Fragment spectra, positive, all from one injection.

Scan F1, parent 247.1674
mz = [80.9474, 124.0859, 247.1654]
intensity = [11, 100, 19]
assignment = ["", "C6H10N3+", "C12H19N6+ (precursor)"]
ID: Tentative composition C12H19N6+. A better scan would help confirm this. Estimated probability 0.89. Observed at 849 s.

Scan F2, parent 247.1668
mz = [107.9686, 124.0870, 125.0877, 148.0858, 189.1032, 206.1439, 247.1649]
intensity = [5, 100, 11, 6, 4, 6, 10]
assignment = ["", "C6H10N3+", "", "", "", "", "C12H19N6+ (precursor)"]
ID: Tentative composition C12H19N6+. A better scan would help confirm this. Estimated probability 0.90. Observed at 850 s.

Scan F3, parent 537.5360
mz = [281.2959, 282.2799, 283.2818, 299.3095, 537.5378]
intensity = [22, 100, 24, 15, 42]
assignment = ["C18H37N2+", "C18H36NO+", "", "", "C34H69N2O2+ (precursor)"]
ID: Likely formula C34H68N2O2 ([M+H]+, ion C34H69N2O2+). A better scan would help confirm this. Estimated probability 0.77. Observed at 850 s.
Structure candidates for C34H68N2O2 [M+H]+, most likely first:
0.24 N-[2-(hexadecanoylamino)ethyl]hexadecanamide, CCCCCCCCCCCCCCCC(=O)NCCNC(=O)CCCCCCCCCCCCCCC
0.05 2-hexyl-N-[2-(2-hexyldecanoylamino)ethyl]decanamide, CCCCCCCCC(CCCCCC)C(=O)NCCNC(=O)C(CCCCCC)CCCCCCCC
0.71 not listed

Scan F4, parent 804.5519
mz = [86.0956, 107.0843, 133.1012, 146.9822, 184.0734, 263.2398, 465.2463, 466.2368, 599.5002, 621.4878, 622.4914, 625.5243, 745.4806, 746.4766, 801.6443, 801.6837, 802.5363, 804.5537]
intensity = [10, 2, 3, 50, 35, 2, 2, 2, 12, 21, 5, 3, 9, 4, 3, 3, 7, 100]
assignment = ["C5H12N+", "", "C10H13+", "", "C5H15NO4P+", "", "", "C24H37NO6P+", "", "C41H65O4+", "", "", "C43H70O8P+ (loss of C3H9N)", "C42H69NO8P+ (loss of C4H10)", "", "", "", "C46H79NO8P+ (precursor)"]
ID: Tentative composition C46H79NO8P+. Likely class: Glycerophospholipids. Estimated probability 0.65. Observed at 851 s.

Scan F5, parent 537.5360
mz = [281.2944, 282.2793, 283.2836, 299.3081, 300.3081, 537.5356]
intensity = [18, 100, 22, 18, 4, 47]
assignment = ["C18H37N2+", "C18H36NO+", "", "", "", "C34H69N2O2+ (precursor)"]
ID: Likely formula C34H68N2O2 ([M+H]+, ion C34H69N2O2+). A better scan would help confirm this. Estimated probability 0.77. Observed at 851 s.
Structure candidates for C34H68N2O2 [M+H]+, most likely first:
0.24 N-[2-(hexadecanoylamino)ethyl]hexadecanamide, CCCCCCCCCCCCCCCC(=O)NCCNC(=O)CCCCCCCCCCCCCCC
0.05 2-hexyl-N-[2-(2-hexyldecanoylamino)ethyl]decanamide, CCCCCCCCC(CCCCCC)C(=O)NCCNC(=O)C(CCCCCC)CCCCCCCC
0.71 not listed

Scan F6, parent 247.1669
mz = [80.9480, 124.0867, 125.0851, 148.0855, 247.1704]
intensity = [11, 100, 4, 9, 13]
assignment = ["", "C6H10N3+", "", "", ""]
ID: Tentative composition C12H19N6+. A better scan would help confirm this. Estimated probability 0.90. Observed at 851 s.

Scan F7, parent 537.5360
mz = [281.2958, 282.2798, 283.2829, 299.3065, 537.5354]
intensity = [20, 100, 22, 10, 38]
assignment = ["C18H37N2+", "C18H36NO+", "", "C18H39N2O+", "C34H69N2O2+ (precursor)"]
ID: Tentatively N-[2-(hexadecanoylamino)ethyl]hexadecanamide, CCCCCCCCCCCCCCCC(=O)NCCNC(=O)CCCCCCCCCCCCCCC or a related isomer (C34H68N2O2, [M+H]+). Likely class: Fatty Acyls. Estimated probability 0.68. Observed at 852 s.
Structure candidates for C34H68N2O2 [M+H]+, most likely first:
0.68 N-[2-(hexadecanoylamino)ethyl]hexadecanamide, CCCCCCCCCCCCCCCC(=O)NCCNC(=O)CCCCCCCCCCCCCCC
0.32 not listed

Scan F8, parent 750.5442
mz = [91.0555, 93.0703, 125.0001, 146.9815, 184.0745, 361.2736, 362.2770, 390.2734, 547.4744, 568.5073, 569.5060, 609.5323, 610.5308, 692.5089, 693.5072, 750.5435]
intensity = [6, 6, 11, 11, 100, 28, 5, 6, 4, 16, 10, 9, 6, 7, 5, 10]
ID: Tentative composition C43H77NO7P+. Observed at 852 s.

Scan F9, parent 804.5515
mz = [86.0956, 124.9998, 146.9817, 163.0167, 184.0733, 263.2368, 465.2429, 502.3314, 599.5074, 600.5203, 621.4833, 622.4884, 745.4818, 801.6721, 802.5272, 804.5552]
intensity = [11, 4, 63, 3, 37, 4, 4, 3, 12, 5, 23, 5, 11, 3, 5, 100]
assignment = ["C5H12N+", "", "C2H5NaO4P+", "", "", "C18H31O+", "", "", "C42H65NO+•", "", "", "", "", "", "", "C44H80NNaO8P+ (precursor)"]
ID: Likely formula C44H80NO8P ([M+Na]+, ion C44H80NNaO8P+). Likely class: Glycerophospholipids. Estimated probability 0.80. Observed at 853 s.

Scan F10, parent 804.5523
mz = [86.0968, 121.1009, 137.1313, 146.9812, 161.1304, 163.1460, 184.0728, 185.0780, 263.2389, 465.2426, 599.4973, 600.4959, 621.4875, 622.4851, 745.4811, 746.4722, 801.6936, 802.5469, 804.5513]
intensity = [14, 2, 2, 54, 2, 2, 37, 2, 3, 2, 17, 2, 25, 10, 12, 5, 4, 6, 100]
assignment = ["C5H12N+", "C9H13+", "", "C2H5NaO4P+", "", "", "", "", "", "", "", "", "", "", "", "C40H70NNaO8P+ (loss of C4H10)", "", "", "C44H80NNaO8P+ (precursor)"]
ID: Likely formula C44H80NO8P ([M+Na]+, ion C44H80NNaO8P+). Likely class: Glycerophospholipids. Estimated probability 0.80. Observed at 854 s.

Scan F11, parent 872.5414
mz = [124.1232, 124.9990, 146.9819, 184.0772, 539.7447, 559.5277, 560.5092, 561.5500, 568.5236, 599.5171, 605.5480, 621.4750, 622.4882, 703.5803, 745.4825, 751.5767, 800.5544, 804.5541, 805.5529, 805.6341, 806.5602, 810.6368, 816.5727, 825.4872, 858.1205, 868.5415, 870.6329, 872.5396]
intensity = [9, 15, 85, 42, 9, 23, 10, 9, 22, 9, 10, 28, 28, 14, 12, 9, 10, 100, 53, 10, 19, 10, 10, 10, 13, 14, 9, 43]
assignment = ["", "", "C2H5NaO4P+", "", "", "C34H71O5+", "", "", "", "", "", "", "", "C44H80O4P+", "", "", "C45H80NNaO7P+ (loss of C2O3)", "", "", "", "", "", "", "", "", "", "", "C47H80NNaO10P+ (precursor)"]
ID: Tentative composition C47H80NNaO10P+. Estimated probability 0.53. Observed at 855 s.

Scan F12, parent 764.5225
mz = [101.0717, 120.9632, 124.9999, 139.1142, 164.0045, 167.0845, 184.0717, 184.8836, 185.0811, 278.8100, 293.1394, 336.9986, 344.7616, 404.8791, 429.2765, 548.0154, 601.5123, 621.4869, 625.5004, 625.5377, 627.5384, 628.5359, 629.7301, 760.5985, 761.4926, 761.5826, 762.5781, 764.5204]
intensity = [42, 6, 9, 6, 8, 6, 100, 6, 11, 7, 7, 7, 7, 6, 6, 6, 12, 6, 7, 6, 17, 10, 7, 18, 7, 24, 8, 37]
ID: Tentative composition C43H75NO8P+. Observed at 857 s.

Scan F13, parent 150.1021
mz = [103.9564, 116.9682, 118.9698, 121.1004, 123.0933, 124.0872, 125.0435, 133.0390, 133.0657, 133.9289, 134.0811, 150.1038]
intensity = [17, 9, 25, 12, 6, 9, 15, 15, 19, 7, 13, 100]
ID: Tentative composition C8H12N3+. A better scan would help confirm this. Observed at 857 s.

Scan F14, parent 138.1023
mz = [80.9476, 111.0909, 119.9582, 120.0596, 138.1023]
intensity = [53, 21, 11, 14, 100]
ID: Tentative composition C7H12N3+. A better scan would help confirm this. Observed at 858 s.

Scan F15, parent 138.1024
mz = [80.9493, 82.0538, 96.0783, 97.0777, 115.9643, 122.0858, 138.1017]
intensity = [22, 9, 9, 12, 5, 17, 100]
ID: Tentative composition C7H12N3+. A better scan would help confirm this. Observed at 859 s.

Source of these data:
Organism: Homo sapiens
Mass spectrometer: maXis 4G
Study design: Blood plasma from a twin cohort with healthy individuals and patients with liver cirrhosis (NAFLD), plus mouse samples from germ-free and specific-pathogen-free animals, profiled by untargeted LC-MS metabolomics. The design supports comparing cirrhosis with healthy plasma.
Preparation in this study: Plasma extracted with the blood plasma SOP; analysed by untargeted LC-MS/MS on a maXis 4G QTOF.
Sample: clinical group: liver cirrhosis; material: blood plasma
Data set: Nobel twin study blood plasma
Keywords: blood, serum, twins, NAFLD, Cirrhosis
